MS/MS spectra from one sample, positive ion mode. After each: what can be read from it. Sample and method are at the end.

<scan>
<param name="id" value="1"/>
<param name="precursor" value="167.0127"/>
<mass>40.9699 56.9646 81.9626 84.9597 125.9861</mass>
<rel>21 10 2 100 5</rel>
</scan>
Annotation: Likely inorganic or metal-containing ion.

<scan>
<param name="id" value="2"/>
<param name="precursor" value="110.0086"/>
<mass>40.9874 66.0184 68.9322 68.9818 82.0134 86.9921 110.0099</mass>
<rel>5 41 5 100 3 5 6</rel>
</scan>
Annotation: Reads as magnesium adduct ion (MgC3H4NO2+).

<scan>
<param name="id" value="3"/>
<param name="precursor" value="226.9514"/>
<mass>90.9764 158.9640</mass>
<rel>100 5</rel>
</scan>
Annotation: Reads as salt cluster ion (C3H3O6Na4+).

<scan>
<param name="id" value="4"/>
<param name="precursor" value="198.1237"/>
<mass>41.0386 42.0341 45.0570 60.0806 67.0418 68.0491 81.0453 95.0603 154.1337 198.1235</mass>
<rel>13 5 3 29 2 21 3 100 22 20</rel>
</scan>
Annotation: [M+H]+ of C9H15N3O2, probably Hercynine, C[N+](C)(C)C(Cc1cnc[nH]1)C(=O)[O-].
Candidates for C9H15N3O2 [M+H]+, with the chance of each: Hercynine, C[N+](C)(C)C(Cc1cnc[nH]1)C(=O)[O-], p=0.74; something else, p=0.26
Fragment ions: 41.0386 = C3H5+; 42.0341 = C2H4N+; 60.0806 = C3H10N+ protonated trimethylamine; 68.0491 = C4H6N+; 95.0603 = C5H7N2+; 154.1337 = C8H16N3+ (loss of CO2); 198.1235 = precursor

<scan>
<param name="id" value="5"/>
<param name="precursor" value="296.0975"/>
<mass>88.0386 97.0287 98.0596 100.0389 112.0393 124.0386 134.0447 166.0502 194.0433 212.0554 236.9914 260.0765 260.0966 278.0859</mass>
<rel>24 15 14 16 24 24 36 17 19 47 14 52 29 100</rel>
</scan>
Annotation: C10H18NO9+; most likely C10H17NO9 as [M+H]+. No structure assigned.
Fragment ions: 88.0386 = C3H6NO2+; 97.0287 = C5H5O2+; 98.0596 = C5H8NO+; 100.0389 = C4H6NO2+; 112.0393 = C5H6NO2+; 124.0386 = C6H6NO2+; 134.0447 = C4H8NO4+; 166.0502 = C8H8NO3+; 212.0554 = C9H10NO5+ (loss of CH8O4); 260.0765 = C10H14NO7+ (loss of 2 H2O)

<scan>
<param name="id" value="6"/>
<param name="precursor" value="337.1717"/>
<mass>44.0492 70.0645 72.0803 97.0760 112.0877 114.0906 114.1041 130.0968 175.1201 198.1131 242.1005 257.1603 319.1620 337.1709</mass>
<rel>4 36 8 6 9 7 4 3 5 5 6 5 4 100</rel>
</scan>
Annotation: Losses from the precursor: H2O to 319.1620. Low-mass fragments fit 97.0760 C5H9N2+, 72.0803 C4H10N+, 44.0492 C2H6N+.

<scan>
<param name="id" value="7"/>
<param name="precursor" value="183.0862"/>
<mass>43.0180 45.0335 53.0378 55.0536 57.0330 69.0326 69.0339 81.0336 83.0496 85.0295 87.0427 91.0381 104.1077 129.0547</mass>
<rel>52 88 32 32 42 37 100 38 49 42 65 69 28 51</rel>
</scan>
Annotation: [M+H]+ of C6H14O6; a weak lead is Mannitol, OCC(O)C(O)C(O)C(O)CO or something close to it.
Candidates for C6H14O6 [M+H]+, with the chance of each: Mannitol, OCC(O)C(O)C(O)C(O)CO, p=0.36; 3-(hydroxymethyl)pentane-1,2,3,4,5-pentol, OCC(O)C(O)(CO)C(O)CO, p=0.06; hexane-1,1,2,3,4,6-hexol, OCCC(O)C(O)C(O)C(O)O, p=0.04; something else, p=0.54
Fragment ions: 43.0180 = C2H3O+; 45.0335 = C2H5O+; 53.0378 = C4H5+; 55.0536 = C4H7+; 57.0330 = C3H5O+; 69.0326 = C4H5O+; 69.0339 = C4H5O+; 81.0336 = C5H5O+; 83.0496 = C5H7O+; 91.0381 = C3H7O3+ (loss of C3H8O3); 129.0547 = C6H9O3+ (loss of 3 H2O)

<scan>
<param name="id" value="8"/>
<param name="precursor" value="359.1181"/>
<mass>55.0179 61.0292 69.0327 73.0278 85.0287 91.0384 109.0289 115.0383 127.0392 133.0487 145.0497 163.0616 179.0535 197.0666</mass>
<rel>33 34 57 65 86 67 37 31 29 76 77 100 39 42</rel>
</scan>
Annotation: The ion is C12H23O12+.
Fragment ions: 55.0179 = C3H3O+; 61.0292 = C2H5O2+; 69.0327 = C4H5O+; 73.0278 = C3H5O2+; 85.0287 = C4H5O2+; 91.0384 = C3H7O3+; 109.0289 = C6H5O2+; 115.0383 = C5H7O3+; 127.0392 = C6H7O3+; 133.0487 = C5H9O4+; 145.0497 = C6H9O4+

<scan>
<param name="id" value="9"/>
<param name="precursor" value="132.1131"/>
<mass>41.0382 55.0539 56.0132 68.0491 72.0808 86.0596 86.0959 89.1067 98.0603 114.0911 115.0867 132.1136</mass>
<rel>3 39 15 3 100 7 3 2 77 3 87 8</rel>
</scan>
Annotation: [M+H]+ of C5H13N3O; best candidate, uncertain: N-carbamoylputrescine, NCCCCNC(N)=O.
Candidates for C5H13N3O [M+H]+, with the chance of each: N-carbamoylputrescine, NCCCCNC(N)=O, p=0.68; something else, p=0.32
Fragment ions: 55.0539 = C4H7+ (loss of CH7N3O); 56.0132 = C2H2NO+ (loss of C3H12N2); 72.0808 = C4H10N+ (loss of CH4N2O); 86.0596 = C4H8NO+ (loss of CH6N2); 115.0867 = C5H11N2O+ (loss of NH3); 132.1136 = precursor

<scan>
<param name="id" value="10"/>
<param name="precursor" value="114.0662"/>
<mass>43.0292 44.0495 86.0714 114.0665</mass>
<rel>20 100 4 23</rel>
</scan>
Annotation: [M+H]+ of C4H7N3O, probably Creatinine, CN1CC(=O)NC1=N.
Candidates for C4H7N3O [M+H]+, with the chance of each: Creatinine, CN1CC(=O)NC1=N, p=0.71; something else, p=0.29
Fragment ions: 44.0495 = C2H6N+ (loss of C2H2N2O); 114.0665 = precursor

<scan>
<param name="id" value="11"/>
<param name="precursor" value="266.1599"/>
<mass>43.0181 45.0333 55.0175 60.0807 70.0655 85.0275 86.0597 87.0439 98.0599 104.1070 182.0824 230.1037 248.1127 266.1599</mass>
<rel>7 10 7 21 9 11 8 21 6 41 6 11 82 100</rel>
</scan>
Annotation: The ion is C11H24NO6+.
Fragment ions: 43.0181 = C2H3O+; 45.0333 = C2H5O+; 55.0175 = C3H3O+; 60.0807 = C3H10N+; 70.0655 = C4H8N+; 85.0275 = C4H5O2+; 86.0597 = C4H8NO+; 87.0439 = C4H7O2+; 98.0599 = C5H8NO+; 104.1070 = C5H14NO+; 266.1599 = precursor

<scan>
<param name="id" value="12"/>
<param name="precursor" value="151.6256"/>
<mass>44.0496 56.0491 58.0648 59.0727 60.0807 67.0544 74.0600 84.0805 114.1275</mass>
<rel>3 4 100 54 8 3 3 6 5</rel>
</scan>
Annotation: Not annotated.

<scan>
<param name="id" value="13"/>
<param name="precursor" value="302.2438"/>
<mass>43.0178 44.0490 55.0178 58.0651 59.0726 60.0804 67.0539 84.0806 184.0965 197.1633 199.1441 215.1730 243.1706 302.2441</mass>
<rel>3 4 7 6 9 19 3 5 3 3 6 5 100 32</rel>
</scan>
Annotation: Tentative composition C15H32N3O3+.
Fragment ions: 55.0178 = C3H3O+; 58.0651 = C3H8N+; 60.0804 = C3H10N+; 84.0806 = C5H10N+; 199.1441 = C10H19N2O2+; 243.1706 = C12H23N2O3+ (loss of C3H9N); 302.2441 = precursor

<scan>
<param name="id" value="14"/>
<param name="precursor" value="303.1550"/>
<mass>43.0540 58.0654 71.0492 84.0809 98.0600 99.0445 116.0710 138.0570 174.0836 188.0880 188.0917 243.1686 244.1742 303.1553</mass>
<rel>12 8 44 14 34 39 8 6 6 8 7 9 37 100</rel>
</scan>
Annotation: Tentative composition C13H23N2O6+.
Candidates for C13H22N2O6 [M+H]+, with the chance of each: Mycosporine glutaminol, COC1=C(NC(CO)CCC(N)=O)CC(O)(CO)CC1=O, p=0.21; something else, p=0.79
Fragment ions: 43.0540 = C3H7+; 58.0654 = C3H8N+; 71.0492 = C4H7O+; 84.0809 = C5H10N+; 98.0600 = C5H8NO+; 99.0445 = C5H7O2+; 116.0710 = C5H10NO2+; 188.0917 = C8H14NO4+; 303.1553 = precursor

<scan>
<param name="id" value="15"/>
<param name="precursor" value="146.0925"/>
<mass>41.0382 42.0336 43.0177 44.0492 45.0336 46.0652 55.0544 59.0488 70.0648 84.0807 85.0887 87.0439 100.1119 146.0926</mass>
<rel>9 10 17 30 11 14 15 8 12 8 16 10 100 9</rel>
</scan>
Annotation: C5H12N3O2+; most likely C5H11N3O2 as [M+H]+. No structure assigned.

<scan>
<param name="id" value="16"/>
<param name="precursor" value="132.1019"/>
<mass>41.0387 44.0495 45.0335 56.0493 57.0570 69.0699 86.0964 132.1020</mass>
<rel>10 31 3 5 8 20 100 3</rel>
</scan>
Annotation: [M+H]+ of C6H13NO2; probably Leucine, CC(C)CC(N)C(=O)O or a near isomer.
Candidates for C6H13NO2 [M+H]+, with the chance of each: Leucine, CC(C)CC(N)C(=O)O, p=0.82; something else, p=0.18
Fragment ions: 41.0387 = C3H5+ (loss of C3H9NO2); 44.0495 = C2H6N+ (loss of C4H8O2); 56.0493 = C3H6N+ (loss of C3H8O2); 69.0699 = C5H9+ (loss of CH5NO2); 86.0964 = C5H12N+ (loss of CH2O2); 132.1020 = precursor

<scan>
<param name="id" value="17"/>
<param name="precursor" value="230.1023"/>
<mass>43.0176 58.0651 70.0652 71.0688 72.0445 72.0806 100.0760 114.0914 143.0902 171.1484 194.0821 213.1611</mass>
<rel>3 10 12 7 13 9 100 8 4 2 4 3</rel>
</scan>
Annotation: Tentative composition C10H16NO5+. The call may need more than this one scan.
Fragment ions: 58.0651 = C3H8N+; 70.0652 = C4H8N+; 72.0445 = C3H6NO+; 72.0806 = C4H10N+; 100.0760 = C5H10NO+; 114.0914 = C6H12NO+

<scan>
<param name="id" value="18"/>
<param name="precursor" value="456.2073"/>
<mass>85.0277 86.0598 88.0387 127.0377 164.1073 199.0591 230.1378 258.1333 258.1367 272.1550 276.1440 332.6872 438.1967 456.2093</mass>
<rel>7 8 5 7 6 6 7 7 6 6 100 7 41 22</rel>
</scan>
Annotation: C18H34NO12+; most likely C18H33NO12 as [M+H]+. No structure assigned.
Fragment ions: 85.0277 = C4H5O2+; 86.0598 = C4H8NO+; 88.0387 = C3H6NO2+; 164.1073 = C10H14NO+; 230.1378 = C11H20NO4+; 258.1333 = C12H20NO5+; 276.1440 = C12H22NO6+; 438.1967 = C18H32NO11+ (loss of H2O); 456.2093 = precursor

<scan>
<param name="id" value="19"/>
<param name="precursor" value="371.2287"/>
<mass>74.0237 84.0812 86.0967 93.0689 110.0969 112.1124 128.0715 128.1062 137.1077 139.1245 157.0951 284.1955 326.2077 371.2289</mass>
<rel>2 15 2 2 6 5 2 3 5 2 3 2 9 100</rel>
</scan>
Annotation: Losses from the precursor: CH3NO to 326.2077. Low-mass fragments fit 137.1077 C8H13N2+, 112.1124 C7H14N+, 86.0967 C5H12N+, 84.0812 C5H10N+, 74.0237 C2H4NO2+. Commonly read as 84.0812 (lysine or pipecolate immonium), though other structures fit.

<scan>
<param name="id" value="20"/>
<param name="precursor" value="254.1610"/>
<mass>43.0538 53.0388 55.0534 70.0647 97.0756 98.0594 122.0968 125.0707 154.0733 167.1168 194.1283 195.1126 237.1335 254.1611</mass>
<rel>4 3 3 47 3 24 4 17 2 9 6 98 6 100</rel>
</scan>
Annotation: [M+H]+ of C11H19N5O2; a weak lead is Verpacamide A, NC(N)=NCCCC1NC(=O)C2CCCN2C1=O or something close to it.
Candidates for C11H19N5O2 [M+H]+, with the chance of each: Verpacamide A, NC(N)=NCCCC1NC(=O)C2CCCN2C1=O, p=0.66; something else, p=0.34
Fragment ions: 43.0538 = C3H7+; 70.0647 = C4H8N+; 98.0594 = C5H8NO+; 122.0968 = C8H12N+; 125.0707 = C6H9N2O+; 194.1283 = C10H16N3O+ (loss of CH4N2O); 195.1126 = C10H15N2O2+ (loss of CH5N3); 254.1611 = precursor

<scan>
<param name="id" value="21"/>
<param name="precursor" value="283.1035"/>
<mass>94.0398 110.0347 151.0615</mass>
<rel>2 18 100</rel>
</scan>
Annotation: [M+H]+ of C11H14N4O5; best candidate, uncertain: 1-Methylinosine, Cn1cnc2c(ncn2C2OC(CO)C(O)C2O)c1=O. Likely class: Purine nucleosides.
Candidates for C11H14N4O5 [M+H]+, with the chance of each: 1-Methylinosine, Cn1cnc2c(ncn2C2OC(CO)C(O)C2O)c1=O, p=0.53; 6-O-methylinosine, COc1ncnc2c1ncn2C1OC(CO)C(O)C1O, p=0.10; something else, p=0.37
Fragment ions: 110.0347 = C4H4N3O+; 151.0615 = C6H7N4O+

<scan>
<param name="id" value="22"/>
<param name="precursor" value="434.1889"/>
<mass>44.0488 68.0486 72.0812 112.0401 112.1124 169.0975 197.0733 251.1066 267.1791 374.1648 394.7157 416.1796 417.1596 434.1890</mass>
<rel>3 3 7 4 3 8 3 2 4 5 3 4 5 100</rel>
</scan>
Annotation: Low-mass fragments fit 169.0975 C8H13N2O2+, 112.1124 C7H14N+, 72.0812 C4H10N+.

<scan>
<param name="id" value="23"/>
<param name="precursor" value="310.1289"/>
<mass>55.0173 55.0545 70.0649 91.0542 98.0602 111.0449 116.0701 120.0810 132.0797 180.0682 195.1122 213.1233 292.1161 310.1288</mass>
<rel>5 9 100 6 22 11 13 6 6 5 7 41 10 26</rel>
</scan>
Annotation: Low-mass fragments fit 120.0810 C8H10N+, 116.0701 C5H10NO2+, 98.0602 C5H8NO+, 91.0542 C7H7+, 70.0649 C4H8N+, 55.0545 C4H7+. Commonly read as 70.0649 (proline immonium), though other structures fit.

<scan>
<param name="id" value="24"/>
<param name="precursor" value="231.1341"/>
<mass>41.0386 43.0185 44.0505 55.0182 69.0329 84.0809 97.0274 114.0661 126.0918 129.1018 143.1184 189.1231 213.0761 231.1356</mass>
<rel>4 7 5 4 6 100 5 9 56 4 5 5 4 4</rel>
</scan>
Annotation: [M+H]+ of C10H18N2O4, probably N,N'-Diacetyl-lysine, CC(=O)NCCCCC(NC(C)=O)C(=O)O. Likely class: Carboxylic acids and derivatives.
Candidates for C10H18N2O4 [M+H]+, with the chance of each: N,N'-Diacetyl-lysine, CC(=O)NCCCCC(NC(C)=O)C(=O)O, p=0.73; something else, p=0.27
Fragment ions: 43.0185 = C2H3O+; 55.0182 = C3H3O+; 69.0329 = C4H5O+; 84.0809 = C5H10N+; 97.0274 = C5H5O2+; 126.0918 = C7H12NO+; 143.1184 = C7H15N2O+ (loss of C3H4O3); 189.1231 = C8H17N2O3+ (loss of C2H2O); 231.1356 = precursor

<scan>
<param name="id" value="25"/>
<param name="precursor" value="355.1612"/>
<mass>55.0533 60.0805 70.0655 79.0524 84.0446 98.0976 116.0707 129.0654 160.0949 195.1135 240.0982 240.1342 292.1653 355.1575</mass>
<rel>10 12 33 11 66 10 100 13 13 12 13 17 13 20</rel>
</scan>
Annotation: Tentative composition C15H23N4O6+.
Fragment ions: 55.0533 = C4H7+; 60.0805 = C3H10N+; 70.0655 = C4H8N+; 84.0446 = C4H6NO+; 116.0707 = C5H10NO2+; 129.0654 = C5H9N2O2+; 195.1135 = C10H15N2O2+; 240.0982 = C10H14N3O4+; 240.1342 = C11H18N3O3+; 355.1575 = precursor

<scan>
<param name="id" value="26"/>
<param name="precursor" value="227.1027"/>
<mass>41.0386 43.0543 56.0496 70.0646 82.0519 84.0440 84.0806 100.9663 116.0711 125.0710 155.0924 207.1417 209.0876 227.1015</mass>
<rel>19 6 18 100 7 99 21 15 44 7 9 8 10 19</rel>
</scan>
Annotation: [M+H]+ of C10H14N2O4; a weak lead is PyroGlu-Pro, O=C1CCC(C(=O)N2CCCC2C(=O)O)N1 or something close to it.
Candidates, with the chance of each: PyroGlu-Pro, O=C1CCC(C(=O)N2CCCC2C(=O)O)N1 as [M+H]+, p=0.54; Glu-Pro, NC(CCC(=O)O)C(=O)N1CCCC1C(=O)O as [M+H-H2O]+, p=0.06; something else, p=0.40
Fragment ions: 41.0386 = C3H5+; 43.0543 = C3H7+; 56.0496 = C3H6N+; 70.0646 = C4H8N+; 84.0440 = C4H6NO+; 84.0806 = C5H10N+; 116.0711 = C5H10NO2+; 125.0710 = C6H9N2O+; 227.1015 = precursor

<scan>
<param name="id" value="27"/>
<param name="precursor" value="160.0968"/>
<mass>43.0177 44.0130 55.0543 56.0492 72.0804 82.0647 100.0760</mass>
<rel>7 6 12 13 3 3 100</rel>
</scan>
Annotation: [M+H]+ of C7H13NO3, probably C2:0 N-Acyl 5-aminovaleric acid, CC(=O)NCCCCC(=O)O.
Candidates for C7H13NO3 [M+H]+, with the chance of each: C2:0 N-Acyl 5-aminovaleric acid, CC(=O)NCCCCC(=O)O, p=0.81; something else, p=0.19
Fragment ions: 43.0177 = C2H3O+; 44.0130 = CH2NO+; 55.0543 = C4H7+; 56.0492 = C3H6N+; 100.0760 = C5H10NO+ (piece *CCCNC(C)=O)

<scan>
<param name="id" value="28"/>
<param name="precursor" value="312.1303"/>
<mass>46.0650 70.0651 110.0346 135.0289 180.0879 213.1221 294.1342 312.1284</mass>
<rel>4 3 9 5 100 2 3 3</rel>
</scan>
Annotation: [M+H]+ of C12H17N5O5, probably N2,N2-Dimethylguanosine, CN(C)c1nc2c(ncn2C2OC(CO)C(O)C2O)c(=O)[nH]1.
Candidates for C12H17N5O5 [M+H]+, with the chance of each: N2,N2-Dimethylguanosine, CN(C)c1nc2c(ncn2C2OC(CO)C(O)C2O)c(=O)[nH]1, p=0.85; something else, p=0.15
Fragment ions: 110.0346 = C4H4N3O+; 135.0289 = C4H7O5+; 180.0879 = C7H10N5O+ (piece *n1cnc2c(=O)[nH]c(N(C)C)nc21); 312.1284 = precursor

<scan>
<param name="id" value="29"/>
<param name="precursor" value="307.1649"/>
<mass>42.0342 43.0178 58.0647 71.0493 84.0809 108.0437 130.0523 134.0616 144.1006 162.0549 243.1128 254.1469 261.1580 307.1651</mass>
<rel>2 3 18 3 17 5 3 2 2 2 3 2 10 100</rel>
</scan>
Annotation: Low-mass fragments fit 84.0809 C5H10N+, 71.0493 C4H7O+, 58.0647 C3H8N+, 43.0178 C2H3O+, 42.0342 C2H4N+. Commonly read as 84.0809 (lysine or pipecolate immonium), though other structures fit.
